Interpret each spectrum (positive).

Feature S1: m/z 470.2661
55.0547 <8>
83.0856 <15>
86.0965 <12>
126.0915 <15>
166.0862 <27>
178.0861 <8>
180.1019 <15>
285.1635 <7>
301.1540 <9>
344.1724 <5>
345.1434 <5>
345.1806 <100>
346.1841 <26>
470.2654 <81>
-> Small ions: 86.0965 C5H12N+, 83.0856 C6H11+, 55.0547 C4H7+. RT = 188 s

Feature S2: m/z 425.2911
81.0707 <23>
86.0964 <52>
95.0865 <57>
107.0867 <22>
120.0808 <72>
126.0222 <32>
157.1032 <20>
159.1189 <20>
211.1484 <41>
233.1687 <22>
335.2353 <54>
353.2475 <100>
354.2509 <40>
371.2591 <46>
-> Precursor loses 3 H2O to 371.2591. Small ions: 120.0808 C8H10N+, 95.0865 C7H11+, 86.0964 C5H12N+, 81.0707 C6H9+. Possible markers: 120.0808 (phenylalanine immonium), 86.0964 (leucine or isoleucine immonium). RT = 188 s

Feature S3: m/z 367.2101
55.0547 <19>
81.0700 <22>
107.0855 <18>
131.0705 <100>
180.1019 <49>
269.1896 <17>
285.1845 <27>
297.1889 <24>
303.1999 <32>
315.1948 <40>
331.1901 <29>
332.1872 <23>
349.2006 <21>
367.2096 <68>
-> Precursor loses H2O to 349.2006, 2 H2O to 331.1901. Small ions: 107.0855 C8H11+, 81.0700 C6H9+, 55.0547 C4H7+. RT = 189 s

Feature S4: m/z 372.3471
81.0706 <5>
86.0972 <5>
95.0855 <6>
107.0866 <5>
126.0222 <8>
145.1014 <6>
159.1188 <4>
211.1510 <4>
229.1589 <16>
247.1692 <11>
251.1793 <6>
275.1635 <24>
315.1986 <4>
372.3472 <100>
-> Ion formula probably C22H46NO3+. A better scan would help confirm this. RT = 189 s

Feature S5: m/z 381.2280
91.0542 <5> C7H7+
95.0855 <6> C7H11+
105.0700 <12> C8H9+
119.0857 <6> C9H11+
147.1169 <40> C11H15+
157.1013 <5> C12H13+
175.1118 <100> C12H15O+
176.1152 <16>
193.1226 <83> C12H17O2+
194.1263 <12>
345.2058 <54> C21H29O4+
346.2089 <14>
363.2166 <67> C21H31O5+
364.2201 <22>
-> Ion C21H33O6+, likely [M+H]+ of C21H32O6; structure open. RT = 190 s

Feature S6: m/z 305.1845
126.0914 <8> C7H12NO+
180.1020 <100> C10H14NO2+
181.1055 <16>
-> Ion formula probably C17H25N2O3+. A better scan would help confirm this. RT = 191 s

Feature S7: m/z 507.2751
60.0812 <28> C3H10N+
85.0285 <50> C4H5O2+
93.0708 <11> C7H9+
119.0857 <21> C9H11+
126.0221 <70> C2H8NO3S+
137.0964 <12> C9H13O+
144.1038 <26>
175.1482 <20> C13H19+
185.1325 <20> C14H17+
203.1433 <22> C14H19O+
221.1535 <41> C14H21O2+
382.2581 <44> C21H36NO5+
383.2619 <13>
507.2742 <100> C23H43N2O8S+ precursor
-> Ion C23H43N2O8S+, likely [M+H]+ of C23H42N2O8S; structure open. RT = 192 s.
Ranked candidates for C23H42N2O8S [M+H]+: C[N+](C)(C)CC(CC(=O)[O-])OC(=O)CCCCCCCC=CCCCC(=O)NCCS(=O)(=O)O (in silico) (0.11); not listed (0.89)

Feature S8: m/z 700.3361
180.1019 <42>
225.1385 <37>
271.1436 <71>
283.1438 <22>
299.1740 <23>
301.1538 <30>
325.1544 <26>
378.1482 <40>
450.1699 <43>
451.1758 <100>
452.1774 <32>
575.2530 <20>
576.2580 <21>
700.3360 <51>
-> Unassigned. RT = 193 s

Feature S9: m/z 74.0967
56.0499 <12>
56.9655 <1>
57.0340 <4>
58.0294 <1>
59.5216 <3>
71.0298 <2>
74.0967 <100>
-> Ion formula probably C4H12N+. A better scan would help confirm this. RT = 193 s

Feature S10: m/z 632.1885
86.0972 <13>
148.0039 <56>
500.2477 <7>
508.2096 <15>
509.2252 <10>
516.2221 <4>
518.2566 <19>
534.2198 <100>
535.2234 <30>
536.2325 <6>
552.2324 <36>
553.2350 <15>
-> Precursor loses SO3 to 552.2324. Small ions: 86.0972 C5H12N+. RT = 194 s

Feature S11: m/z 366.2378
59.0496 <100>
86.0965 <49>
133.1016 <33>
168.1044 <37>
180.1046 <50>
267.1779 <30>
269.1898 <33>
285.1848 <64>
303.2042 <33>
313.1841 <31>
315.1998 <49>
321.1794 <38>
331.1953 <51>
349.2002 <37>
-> Precursor loses C2H7N to 321.1794. Small ions: 133.1016 C10H13+, 86.0965 C5H12N+, 59.0496 C3H7O+. Possible markers: 86.0965 (leucine or isoleucine immonium). RT = 194 s

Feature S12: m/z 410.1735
177.0548 <10> C10H9O3+
210.1121 <5> C11H16NO3+
231.1494 <4> C14H19N2O+
243.1488 <100> C15H19N2O+
244.1522 <19>
285.1590 <50> C17H21N2O2+
286.1628 <11>
410.1732 <14> C19H28N3O5S+ precursor
-> Ion formula probably C19H28N3O5S+. RT = 195 s

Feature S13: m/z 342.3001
81.0699 <2> C6H9+
95.0856 <3> C7H11+
109.1013 <2> C8H13+
119.0871 <2>
126.0221 <3>
135.0806 <2> C9H11O+
177.1275 <8> C12H17O+
188.1647 <3> C10H22NO2+
189.1642 <4>
191.1459 <2>
200.2013 <4> C12H26NO+
217.1623 <2>
219.1414 <2>
342.3002 <100> C20H40NO3+ precursor
-> Ion formula probably C20H40NO3+. RT = 195 s

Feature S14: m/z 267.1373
107.0492 <100> C7H7O+
108.0525 <9>
121.0648 <10> C8H9O+
133.0650 <34> C9H9O+
147.0806 <21> C10H11O+
159.0804 <17> C11H11O+
173.0962 <7> C12H13O+
181.9821 <6>
199.9905 <10>
267.1375 <24> C18H19O2+ precursor
-> Ion C18H19O2+, likely [M+H]+ of C18H18O2; structure open. RT = 195 s.
Ranked candidates for C18H18O2 [M+H]+: 4b,5,6,10b,11,12-hexahydrochrysene-2,8-diol, Oc1ccc2c(c1)CCC1c3ccc(O)cc3CCC21 (0.08); Oc1ccc2c(c1)CCC1(C2)Cc2ccc(O)cc2C1 (0.05); Oc1ccc2c(c1)CC1(CC2)Cc2ccc(O)cc2C1 (0.04); not listed (0.83)

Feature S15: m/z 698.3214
180.1020 <20> C10H14NO2+
225.1419 <14> C12H21N2S+
271.1437 <14>
283.1434 <22>
284.1504 <14>
301.1537 <27>
303.1695 <8> C17H23N2O3+
325.1542 <16>
408.1592 <11> C19H26N3O5S+
450.1694 <100> C21H28N3O6S+
451.1742 <41>
573.2375 <12> C28H37N4O7S+
574.2422 <9> C33H36NO8+
698.3199 <19> C35H48N5O8S+ precursor
-> Ion C35H48N5O8S+, likely [M+H]+ of C35H47N5O8S; structure open. Class: Tetrapyrroles and derivatives. RT = 196 s

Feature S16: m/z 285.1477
95.0867 <5>
105.0710 <5> C8H9+
107.0492 <100> C7H7O+
108.0538 <8>
121.0649 <13> C8H9O+
133.0650 <34> C9H9O+
135.0823 <5>
147.0826 <20>
159.0827 <16>
171.0831 <5>
173.0990 <6>
185.1353 <6>
239.1832 <5>
267.1425 <9>
-> Composition C18H21O3+; not identified further. A better scan would help confirm this. RT = 196 s.
Ranked candidates: Enterodiol, OCC(Cc1cccc(O)c1)C(CO)Cc1cccc(O)c1 as [M+H-H2O]+ (0.22); 2,3-bis[(4-hydroxyphenyl)methyl]butane-1,4-diol, OCC(Cc1ccc(O)cc1)C(CO)Cc1ccc(O)cc1 as [M+H-H2O]+ (0.05); Oc1cccc(CC2COCC2Cc2cccc(O)c2)c1 as [M+H]+ (0.05); not listed (0.68)

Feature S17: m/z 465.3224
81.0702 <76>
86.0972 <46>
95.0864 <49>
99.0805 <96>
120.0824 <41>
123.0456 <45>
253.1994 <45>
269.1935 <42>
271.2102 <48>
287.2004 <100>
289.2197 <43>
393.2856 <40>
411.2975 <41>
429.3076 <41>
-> Small ions: 95.0864 C7H11+, 86.0972 C5H12N+, 81.0702 C6H9+. Possible markers: 86.0972 (leucine or isoleucine immonium). RT = 196 s

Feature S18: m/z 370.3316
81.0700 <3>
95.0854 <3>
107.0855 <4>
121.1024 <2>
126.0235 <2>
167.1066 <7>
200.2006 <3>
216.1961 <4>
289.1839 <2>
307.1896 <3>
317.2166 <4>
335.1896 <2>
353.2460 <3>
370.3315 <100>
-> Ion formula probably C22H44NO3+. RT = 198 s

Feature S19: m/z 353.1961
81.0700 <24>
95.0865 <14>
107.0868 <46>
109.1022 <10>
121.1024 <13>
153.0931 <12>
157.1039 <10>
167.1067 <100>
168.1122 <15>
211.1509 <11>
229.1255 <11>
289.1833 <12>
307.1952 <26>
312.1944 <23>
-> Small ions: 109.1022 C8H13+, 95.0865 C7H11+, 81.0700 C6H9+. RT = 198 s

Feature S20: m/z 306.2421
58.0655 <11> C3H8N+
71.0858 <11> C5H11+
91.0542 <52> C7H7+
95.0864 <6> C7H11+
99.0805 <8> C6H11O+
126.0220 <7>
131.0871 <6>
145.1015 <7> C11H13+
180.1045 <10>
214.1799 <22> C12H24NO2+
215.1431 <12>
217.1586 <8> C15H21O+
289.1835 <6>
306.2418 <100> C19H32NO2+ precursor
-> Composition C19H32NO2+; not identified further. A better scan would help confirm this. RT = 199 s

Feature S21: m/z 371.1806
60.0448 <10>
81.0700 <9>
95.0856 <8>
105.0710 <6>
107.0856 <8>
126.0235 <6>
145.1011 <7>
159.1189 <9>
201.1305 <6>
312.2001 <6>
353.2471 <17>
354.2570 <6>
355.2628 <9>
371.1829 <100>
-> Small ions: 145.1011 C11H13+, 107.0856 C8H11+, 105.0710 C8H9+, 95.0856 C7H11+, 81.0700 C6H9+, 60.0448 C2H6NO+. RT = 201 s

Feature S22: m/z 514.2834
126.0220 <100> C2H8NO3S+
199.1486 <12> C15H19+
208.0638 <25> C7H14NO4S+
209.1326 <15> C16H17+
227.1429 <18> C16H19O+
317.2256 <14> C24H29+
335.2363 <50> C24H31O+
336.2397 <15>
337.2516 <24> C24H33O+
353.2469 <20> C24H33O2+
460.2521 <15> C26H38NO4S+
462.2669 <34>
478.2629 <32> C26H40NO5S+
479.2670 <11>
-> Tentatively 7-oxo-taurodeoxycholate, CC(CCC(=O)NCCS(=O)(=O)O)C1CCC2C3C(=O)CC4CC(O)CCC4(C)C3CC(O)C12C (C26H43NO7S, [M+H]+). RT = 201 s.
Ranked candidates for C26H43NO7S [M+H]+: 7-oxo-taurodeoxycholate, CC(CCC(=O)NCCS(=O)(=O)O)C1CCC2C3C(=O)CC4CC(O)CCC4(C)C3CC(O)C12C (0.51); not listed (0.49)

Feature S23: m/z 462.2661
126.0220 <100> C2H8NO3S+
159.1167 <16> C12H15+
185.1325 <12> C14H17+
199.1482 <20> C15H19+
208.0639 <26> C7H14NO4S+
209.1325 <29> C16H17+
213.1639 <16> C16H21+
227.1431 <27> C16H19O+
227.1783 <14> C17H23+
319.2414 <34> C24H31+
320.2447 <12>
337.2519 <61> C24H33O+
338.2550 <17>
462.2672 <60> C26H40NO4S+ precursor
-> Ion formula probably C26H40NO4S+. May be an in-source fragment. RT = 201 s

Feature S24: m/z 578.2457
126.0221 <98> C2H8NO3S+
159.1170 <21> C12H15+
199.1487 <18> C15H19+
208.0637 <23> C7H14NO4S+
209.1326 <24> C16H17+
211.1486 <12> C16H19+
213.1672 <21> C13H25S+
225.1636 <13> C17H21+
227.1431 <27> C16H19O+
319.2412 <37> C24H31+
337.2520 <67> C24H33O+
338.2554 <20>
462.2672 <100> C22H40NO9+
463.2710 <31>
-> Tentatively 3-Sulfocholyltaurine, CC(CCC(=O)NCCS(=O)(=O)O)C1CCC2C3C(O)CC4CC(OS(=O)(=O)O)CCC4(C)C3CC(O)C12C or a related isomer (C26H45NO10S2, [M+H-H2O]+). RT = 203 s.
Ranked candidates: 3-Sulfocholyltaurine, CC(CCC(=O)NCCS(=O)(=O)O)C1CCC2C3C(O)CC4CC(OS(=O)(=O)O)CCC4(C)C3CC(O)C12C as [M+H-H2O]+ (0.20); CC(CCC(=O)NCCS(=O)(=O)O)C1CCC2C3C(OS(=O)(=O)O)CC4CC(O)CCC4(C)C3CC(O)C12C as [M+H-H2O]+ (0.07); CC(CCC(=O)NCCS(=O)(=O)O)C1CCC2C3C(O)C=C4CC(OS(=O)(=O)O)CCC4(C)C3CCC12C as [M+H]+ (0.06); not listed (0.67)

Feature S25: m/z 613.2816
126.0220 <49> C2H8NO3S+
208.0638 <16> C7H14NO4S+
209.1325 <18>
213.1639 <9> C16H21+
227.1430 <18> C16H19O+
227.1783 <8> C17H23+
319.2414 <24>
337.2519 <52>
338.2552 <14>
462.2673 <100> C22H40NO9+
463.2706 <33>
480.2780 <32> C22H42NO10+
481.2817 <11>
498.2887 <18>
-> Tentatively 3-Sulfocholyltaurine, CC(CCC(=O)NCCS(=O)(=O)O)C1CCC2C3C(O)CC4CC(OS(=O)(=O)O)CCC4(C)C3CC(O)C12C or a related isomer (C26H45NO10S2, [M+NH4]+). Class: Steroids and steroid derivatives. RT = 203 s.
Ranked candidates for C26H45NO10S2 [M+NH4]+: 3-Sulfocholyltaurine, CC(CCC(=O)NCCS(=O)(=O)O)C1CCC2C3C(O)CC4CC(OS(=O)(=O)O)CCC4(C)C3CC(O)C12C (0.28); CC(CCC(=O)NCCS(=O)(=O)O)C1CCC2C3C(OS(=O)(=O)O)CC4CC(O)CCC4(C)C3CC(O)C12C (0.14); CC(CCC(=O)NCCS(=O)(=O)O)C1CCC2C3C(O)CC4CC(O)CCC4(C)C3CC(OS(=O)(=O)O)C12C (in silico) (0.03); not listed (0.55)

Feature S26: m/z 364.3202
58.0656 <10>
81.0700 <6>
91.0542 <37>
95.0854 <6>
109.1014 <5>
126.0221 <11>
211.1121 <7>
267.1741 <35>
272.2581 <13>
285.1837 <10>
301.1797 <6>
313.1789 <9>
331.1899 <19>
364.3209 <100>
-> Composition C23H42NO2+; not identified further. RT = 204 s

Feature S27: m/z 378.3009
58.0660 <10> C3H8N+
81.0706 <7> C6H9+
91.0542 <44> C7H7+
95.0856 <15> C7H11+
107.0867 <9>
109.1025 <9>
126.0221 <22>
133.1025 <6>
179.1456 <6>
205.1612 <7>
281.1566 <7>
286.2370 <18> C16H32NO3+
327.1627 <7>
378.3000 <100> C23H40NO3+ precursor
-> Ion formula probably C23H40NO3+. A better scan would help confirm this. RT = 205 s

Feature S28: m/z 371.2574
81.0700 <16> C6H9+
95.0855 <23> C7H11+
107.0867 <20>
133.1014 <15> C10H13+
145.1013 <21> C11H13+
147.1170 <17> C11H15+
157.1013 <15> C12H13+
159.1168 <19> C12H15+
211.1484 <19> C16H19+
335.2366 <19> C24H31O+
353.2471 <100> C24H33O2+
354.2509 <32>
355.2623 <32>
371.2577 <57> C24H35O3+ precursor
-> Ion C24H35O3+, likely [M+H-2H2O]+ of C24H38O5; structure open. RT = 206 s.
Ranked candidates for C24H38O5 [M+H-2H2O]+: CC(CCC(=O)O)C1CCC2C3C(=CC(O)C12C)C1(C)CCC(O)CC1CC3O (0.12); not listed (0.88)

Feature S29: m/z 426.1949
86.0964 <5> C5H12N+
126.0221 <12> C2H8NO3S+
149.0963 <8> C10H13O+
165.0911 <100> C10H13O2+
166.0943 <11>
177.0910 <8> C11H13O2+
189.0910 <6> C12H13O2+
203.1068 <18> C13H15O2+
205.1225 <7> C13H17O2+
208.0638 <7> C7H14NO4S+
283.1685 <15> C19H23O2+
301.1791 <23> C19H25O3+
302.1828 <6>
426.1946 <11> C21H32NO6S+ precursor
-> Ion C21H32NO6S+, likely [M+H]+ of C21H31NO6S; structure open. RT = 207 s

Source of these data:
Organism or sample type: Mus musculus
Mass spectrometer: Q-Exactive
Preparation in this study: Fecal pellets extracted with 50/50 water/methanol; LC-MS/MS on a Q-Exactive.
Sample: material: feces; setting: On counter; dose: 8 weeks; treatment: room air control; medium: high-fat diet; cage: 3; latitude and longitude as deposited: 32.84 N, 117.26 W; genotype: LDLR knockout; time: collection 2; extract: 50/50 water/methanol
Data set: Mouse Fecal Metabolites
Repository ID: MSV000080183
